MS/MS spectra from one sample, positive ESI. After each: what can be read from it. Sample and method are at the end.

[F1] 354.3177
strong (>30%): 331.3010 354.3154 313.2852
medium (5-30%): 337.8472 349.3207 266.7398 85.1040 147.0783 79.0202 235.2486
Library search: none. No formula scored well. tR 459 s.

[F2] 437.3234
strong (>30%): 437.3242 [C24H46NaO5+ precursor]
medium (5-30%): 98.9832
weak (<5%): 116.9955 173.1322 [C13H17+] 267.1664 85.0992 298.0972 243.1494 315.3085 326.7081
Ion formula probably C24H46NaO5+. Another ion of the same compound would help confirm this. tR 462 s.

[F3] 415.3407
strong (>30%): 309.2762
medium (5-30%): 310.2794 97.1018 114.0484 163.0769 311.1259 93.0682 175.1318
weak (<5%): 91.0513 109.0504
The ion is C24H47O5+. A better scan would help confirm this. tR 463 s.

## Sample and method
Species: Homo sapiens
Mass spectrometer: maXis impact HD
Study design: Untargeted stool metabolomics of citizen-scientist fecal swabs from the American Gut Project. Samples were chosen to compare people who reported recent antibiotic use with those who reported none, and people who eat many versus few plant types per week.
Material: stool (fecal swab)
Extract: 90% ethanol-water
Method: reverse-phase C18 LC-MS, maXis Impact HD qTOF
Study: American Gut Phase 1 - Metabolomics
Tags: human, stool, fecal, metabolome
